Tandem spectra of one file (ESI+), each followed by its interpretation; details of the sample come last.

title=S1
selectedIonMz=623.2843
311.2544 : 30
450.2426 : 37
464.2106 : 41
477.2255 : 48
478.2385 : 65
521.2130 : 31
535.2351 : 31 (C32H31N4O4+ (loss of C4H8O2))
536.2420 : 46 (C34H34NO5+ (loss of C2H5N3O))
550.2570 : 230 (C35H36NO5+ (loss of CH3N3O))
551.2614 : 134 (C33H35N4O4+ (loss of C3H4O2))
552.2644 : 35
585.4126 : 37
595.2689 : 30
623.2872 : 999 (C36H39N4O6+ (precursor))
Annotation: Likely formula C36H38N4O6 ([M+H]+, ion C36H39N4O6+). This scan alone may not settle the call. RT = 9.3 min

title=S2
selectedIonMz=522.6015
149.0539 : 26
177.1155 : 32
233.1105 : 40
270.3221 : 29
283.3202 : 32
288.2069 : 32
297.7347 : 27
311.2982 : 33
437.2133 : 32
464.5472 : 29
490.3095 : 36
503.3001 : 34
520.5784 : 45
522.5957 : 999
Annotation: Ion formula probably C36H76N+. This scan alone may not settle the call. RT = 9.6 min

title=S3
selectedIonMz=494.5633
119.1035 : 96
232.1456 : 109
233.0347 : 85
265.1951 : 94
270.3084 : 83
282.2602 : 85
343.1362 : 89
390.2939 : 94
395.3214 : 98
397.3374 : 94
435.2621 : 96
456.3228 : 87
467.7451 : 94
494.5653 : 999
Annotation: Ion formula probably C34H72N+. This scan alone may not settle the call. RT = 9.2 min

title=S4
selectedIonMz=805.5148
239.2362 : 6 (C16H31O+)
243.0820 : 7
313.2747 : 12 (C19H37O3+)
331.1875 : 23
497.3073 : 107
498.3111 : 29
499.3120 : 7
549.2650 : 41 (C27H42NaO10+)
550.2681 : 13
677.3892 : 6 (C35H58NaO11+ (loss of C8H16O))
801.5507 : 18
802.5514 : 11
803.4886 : 20
805.5070 : 999 (C43H74NaO12+ (precursor))
Annotation: Ion formula probably C43H74NaO12+. This scan alone may not settle the call. RT = 9.7 min

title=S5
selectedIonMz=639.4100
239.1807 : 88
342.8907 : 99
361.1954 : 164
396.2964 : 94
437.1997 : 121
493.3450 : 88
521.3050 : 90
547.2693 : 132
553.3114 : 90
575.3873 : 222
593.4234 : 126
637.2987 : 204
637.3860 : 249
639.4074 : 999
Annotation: Ion formula probably C33H60NaO10+. Another ion of the same compound would help confirm this. RT = 6.4 min

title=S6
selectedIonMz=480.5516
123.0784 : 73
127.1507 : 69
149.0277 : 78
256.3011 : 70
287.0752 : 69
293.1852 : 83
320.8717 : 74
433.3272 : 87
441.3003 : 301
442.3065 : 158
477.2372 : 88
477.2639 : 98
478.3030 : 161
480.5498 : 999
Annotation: Ion formula probably C33H70N+. This scan alone may not settle the call. RT = 11.0 min

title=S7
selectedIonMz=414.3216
121.0673 : 95
133.0851 : 77
163.1101 : 78 (C11H15O+)
209.1203 : 88
217.0682 : 89
227.1356 : 152
246.1542 : 83
271.0490 : 74
271.1536 : 999 (C14H23O5+ (loss of C9H21N))
272.1575 : 420
273.1646 : 140
345.1902 : 75
385.0858 : 88
397.2952 : 880 (C23H41O5+ (loss of NH3))
Annotation: Likely formula C23H40O5 ([M+NH4]+, ion C23H44NO5+). This scan alone may not settle the call. RT = 6.4 min.
Structure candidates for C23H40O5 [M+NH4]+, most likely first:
  CCCCCCC(C)(C)c1ccc(OCCOCCOCCOCCO)cc1: 33%
  not listed: 67%

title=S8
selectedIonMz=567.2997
407.2263 : 41
421.2376 : 80
422.2430 : 36
435.2474 : 43 (C30H31N2O+ (loss of C4H8N2O3))
466.2301 : 34 (C33H28N3+ (loss of CH11NO4))
479.2416 : 93 (C30H31N4O2+ (loss of C4H8O2))
494.2638 : 90 (C33H36NO3+ (loss of CH3N3O))
494.3384 : 43
495.2667 : 33
506.2509 : 31
538.2665 : 43 (C33H36N3O4+ (loss of CH3N))
553.2818 : 33 (C33H37N4O4+ (loss of CH2))
565.3716 : 270
567.2958 : 999 (C34H39N4O4+ (precursor))
Annotation: Likely formula C34H38N4O4 ([M+H]+, ion C34H39N4O4+). This scan alone may not settle the call. RT = 6.7 min

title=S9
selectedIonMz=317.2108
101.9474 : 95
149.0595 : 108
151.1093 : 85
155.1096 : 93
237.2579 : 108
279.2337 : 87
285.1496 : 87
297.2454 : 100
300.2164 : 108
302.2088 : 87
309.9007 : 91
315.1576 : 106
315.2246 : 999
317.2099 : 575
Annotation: Ion formula probably C20H29O3+. This scan alone may not settle the call. Some main peaks are unassigned, so the spectrum may be mixed. RT = 4.7 min

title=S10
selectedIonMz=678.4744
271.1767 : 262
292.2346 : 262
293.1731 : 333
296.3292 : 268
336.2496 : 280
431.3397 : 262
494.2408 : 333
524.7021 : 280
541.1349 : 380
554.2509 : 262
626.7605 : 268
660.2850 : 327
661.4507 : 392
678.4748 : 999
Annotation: Ion formula probably C35H68NO11+. This scan alone may not settle the call. Some main peaks are unassigned, so the spectrum may be mixed. RT = 6.2 min

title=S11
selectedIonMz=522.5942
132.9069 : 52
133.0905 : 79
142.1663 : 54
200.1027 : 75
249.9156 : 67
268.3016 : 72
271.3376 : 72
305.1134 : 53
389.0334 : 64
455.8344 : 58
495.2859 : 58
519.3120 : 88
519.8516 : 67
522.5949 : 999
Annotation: Ion formula probably C36H76N+. This scan alone may not settle the call. RT = 9.1 min

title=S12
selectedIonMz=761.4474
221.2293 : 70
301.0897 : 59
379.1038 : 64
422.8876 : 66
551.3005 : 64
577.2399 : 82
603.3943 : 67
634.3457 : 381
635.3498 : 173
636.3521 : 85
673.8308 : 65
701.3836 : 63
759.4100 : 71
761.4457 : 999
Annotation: Ion formula probably C41H62N4NaO8+. Another ion of the same compound would help confirm this. RT = 7.3 min

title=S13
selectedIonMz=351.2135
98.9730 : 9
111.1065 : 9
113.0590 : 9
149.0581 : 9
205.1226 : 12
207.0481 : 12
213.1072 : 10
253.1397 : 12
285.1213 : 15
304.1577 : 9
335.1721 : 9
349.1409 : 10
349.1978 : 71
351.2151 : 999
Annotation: Ion formula probably C18H32NaO5+. Another ion of the same compound would help confirm this. RT = 3.0 min

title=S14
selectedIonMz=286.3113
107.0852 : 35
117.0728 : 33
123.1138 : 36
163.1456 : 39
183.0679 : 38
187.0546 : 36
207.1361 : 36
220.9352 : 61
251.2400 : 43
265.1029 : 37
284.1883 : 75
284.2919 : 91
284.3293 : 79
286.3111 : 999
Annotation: Ion formula probably C18H40NO+. This scan alone may not settle the call. RT = 7.4 min

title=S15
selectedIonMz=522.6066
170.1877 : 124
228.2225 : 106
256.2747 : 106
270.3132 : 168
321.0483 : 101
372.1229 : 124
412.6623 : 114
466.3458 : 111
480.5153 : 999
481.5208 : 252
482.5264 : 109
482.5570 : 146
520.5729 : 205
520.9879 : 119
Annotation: Reads as inorganic or metal-containing ion. This scan alone may not settle the call. RT = 12.3 min

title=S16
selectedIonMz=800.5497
313.2741 : 134 (C19H37O3+)
331.1869 : 54 (C20H27O4+)
497.3057 : 235 (C27H45O8+)
523.3966 : 46 (C31H55O6+)
549.2608 : 69
624.5175 : 361 (C37H70NO6+ (loss of C6H8O6))
625.5148 : 94 (C41H69O4+ (loss of C2H9NO8))
626.5151 : 74 (C40H68NO4+ (loss of C3H10O8))
635.3815 : 61
636.3724 : 40
675.3740 : 50
676.3830 : 45
757.4567 : 44
800.5459 : 999 (C43H78NO12+ (precursor))
Annotation: Ion formula probably C43H78NO12+. Another ion of the same compound would help confirm this. RT = 9.6 min

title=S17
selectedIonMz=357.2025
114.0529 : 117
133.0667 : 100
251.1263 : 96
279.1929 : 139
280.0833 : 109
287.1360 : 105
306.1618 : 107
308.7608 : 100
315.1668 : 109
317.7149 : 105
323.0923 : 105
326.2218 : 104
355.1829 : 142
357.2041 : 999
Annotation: Ion formula probably C20H30NaO4+. This scan alone may not settle the call. RT = 3.9 min

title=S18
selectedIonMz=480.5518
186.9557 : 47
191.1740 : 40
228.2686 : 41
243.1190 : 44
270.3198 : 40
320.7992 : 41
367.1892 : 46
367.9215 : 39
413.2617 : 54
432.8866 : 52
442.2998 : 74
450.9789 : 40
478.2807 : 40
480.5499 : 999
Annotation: Ion formula probably C33H70N+. This scan alone may not settle the call. RT = 10.4 min

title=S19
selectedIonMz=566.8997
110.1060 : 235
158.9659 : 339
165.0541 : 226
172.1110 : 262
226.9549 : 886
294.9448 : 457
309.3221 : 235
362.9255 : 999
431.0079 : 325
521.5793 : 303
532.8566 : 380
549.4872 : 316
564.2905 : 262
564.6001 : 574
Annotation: Reads as inorganic or metal-containing ion. This scan alone may not settle the call. RT = 11.5 min

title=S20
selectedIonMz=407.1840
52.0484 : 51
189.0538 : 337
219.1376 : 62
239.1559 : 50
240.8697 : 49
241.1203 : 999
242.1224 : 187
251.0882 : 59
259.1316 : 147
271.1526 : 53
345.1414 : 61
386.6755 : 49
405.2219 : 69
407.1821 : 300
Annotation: Likely formula C23H28O5 ([M+Na]+, ion C23H28NaO5+). RT = 7.1 min

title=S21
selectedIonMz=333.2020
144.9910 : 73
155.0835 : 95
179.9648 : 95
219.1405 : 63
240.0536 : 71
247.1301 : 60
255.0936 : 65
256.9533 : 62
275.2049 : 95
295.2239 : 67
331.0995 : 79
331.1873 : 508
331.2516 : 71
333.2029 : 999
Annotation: Ion formula probably C18H30NaO4+. Another ion of the same compound would help confirm this. RT = 3.4 min

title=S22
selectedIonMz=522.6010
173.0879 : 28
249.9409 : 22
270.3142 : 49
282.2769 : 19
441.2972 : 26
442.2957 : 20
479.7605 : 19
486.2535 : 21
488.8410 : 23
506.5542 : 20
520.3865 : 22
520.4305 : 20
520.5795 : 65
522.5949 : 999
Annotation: Ion formula probably C36H76N+. This scan alone may not settle the call. RT = 10.7 min

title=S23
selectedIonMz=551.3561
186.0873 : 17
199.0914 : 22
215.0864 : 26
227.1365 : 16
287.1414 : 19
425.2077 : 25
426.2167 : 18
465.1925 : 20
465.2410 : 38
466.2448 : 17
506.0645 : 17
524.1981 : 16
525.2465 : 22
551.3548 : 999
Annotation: Ion formula probably C29H52NaO8+. Another ion of the same compound would help confirm this. RT = 6.3 min

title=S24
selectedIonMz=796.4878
164.1072 : 444 (C10H14NO+)
165.1096 : 287
275.1362 : 524
346.2377 : 645 (C21H32NO3+)
347.2401 : 252
429.2750 : 434
542.3579 : 999
543.3646 : 391
602.3740 : 387
603.3830 : 409
604.3898 : 176
793.4723 : 387
794.4731 : 174
796.4985 : 199
Annotation: Likely formula C43H65N5O9 ([M+H]+, ion C43H66N5O9+). RT = 7.0 min.
Structure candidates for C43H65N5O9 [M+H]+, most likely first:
  Deoxy-Majusculamide D, CCCCC(C)CC(C)C(=O)N(C)C(Cc1ccc(OC)cc1)C(=O)NC(C(=O)N(C)C(C(=O)N1CCCC1C(=O)N1C(=O)C=CC1C)C(C)C)C(C)OC(C)=O: 38%
  not listed: 62%

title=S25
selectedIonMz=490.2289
139.0361 : 72 (C5H8NaO3+)
163.0809 : 67
165.0226 : 67
197.0165 : 68 (C13H6Cl+)
201.1627 : 63
233.0839 : 59
234.0843 : 59 (C8H18ClNNaO3+)
313.2757 : 67 (C19H37O3+ (loss of C6HClNNaO2))
405.2536 : 58
419.2583 : 70
450.1992 : 63
462.2249 : 68
488.3318 : 59
490.2359 : 999 (C25H38ClNNaO5+ (precursor))
Annotation: Ion formula probably C25H38ClNNaO5+. Another ion of the same compound would help confirm this. RT = 6.1 min

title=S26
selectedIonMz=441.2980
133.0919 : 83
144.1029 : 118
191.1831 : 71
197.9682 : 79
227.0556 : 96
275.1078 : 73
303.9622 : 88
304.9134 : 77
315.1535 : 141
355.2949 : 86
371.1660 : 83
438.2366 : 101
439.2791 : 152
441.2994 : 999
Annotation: Ion formula probably C26H42NaO4+. This scan alone may not settle the call. RT = 10.5 min

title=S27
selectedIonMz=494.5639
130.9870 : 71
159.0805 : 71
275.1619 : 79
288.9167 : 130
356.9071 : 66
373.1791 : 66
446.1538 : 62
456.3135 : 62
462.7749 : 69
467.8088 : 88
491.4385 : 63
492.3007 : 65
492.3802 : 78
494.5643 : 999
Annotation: Ion formula probably C34H72N+. This scan alone may not settle the call. RT = 9.3 min

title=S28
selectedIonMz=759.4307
208.1309 : 32
274.1454 : 66 (C16H20NO3+)
498.2715 : 32
524.2526 : 33 (C30H35N3NaO4+)
535.2767 : 33
536.2938 : 34
565.2863 : 37
579.1399 : 35
632.3290 : 385
633.3335 : 252
634.3387 : 79
646.3484 : 41
678.3685 : 33
759.4302 : 999 (C41H60N4NaO8+ (precursor))
Annotation: Likely formula C41H60N4O8 ([M+Na]+, ion C41H60N4NaO8+). Likely class: Peptidomimetics. This scan alone may not settle the call. RT = 6.4 min.
Structure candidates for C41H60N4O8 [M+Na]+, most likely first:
  Tiahuramide A, C#CCCCC1OC(=O)C(C(C)CC)N(C)C(=O)C2CCCN2C(=O)C(Cc2ccccc2)OC(=O)C(C(C)C)N(C)C(=O)C(C(C)C)N=C(O)C1C: 29%
  hantupeptin A, C#CCCCC1OC(=O)C(C(C)C)N(C)C(=O)C2CCCN2C(=O)C(Cc2ccccc2)OC(=O)C(C(C)CC)N(C)C(=O)C(C(C)C)NC(=O)C1C: 13%
  Antanapeptin A, C#CCCCC1OC(=O)C(C(C)CC)N(C)C(=O)C2CCCN2C(=O)C(C(C)C)OC(=O)C(Cc2ccccc2)N(C)C(=O)C(C(C)C)NC(=O)C1C: 4%
  not listed: 54%

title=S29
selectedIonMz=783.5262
131.0836 : 190 (C10H11+)
253.1447 : 235 (C14H21O4+)
273.1837 : 343 (C18H25O2+)
313.2750 : 999 (C19H37O3+)
365.2343 : 375 (C21H33O5+)
366.2391 : 190
497.3026 : 232
509.3829 : 196 (C30H53O6+)
523.4062 : 296
603.4570 : 991 (C37H63O6+ (loss of C6H12O6))
604.4653 : 408
621.4727 : 677 (C37H65O7+ (loss of C6H10O5))
765.5095 : 345 (C43H73O11+ (loss of H2O))
781.5090 : 298
Annotation: Ion formula probably C43H75O12+. Another ion of the same compound would help confirm this. RT = 9.9 min

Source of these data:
Sample origin: Cyanobacteria
Acquired on: maXis
Study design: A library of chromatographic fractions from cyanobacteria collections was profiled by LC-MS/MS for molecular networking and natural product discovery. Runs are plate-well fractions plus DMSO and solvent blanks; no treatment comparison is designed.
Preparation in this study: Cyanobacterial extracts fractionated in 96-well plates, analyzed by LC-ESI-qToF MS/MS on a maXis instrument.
Method: LC-ESI-qToF MS/MS, maXis
Study: Cyanobacteria
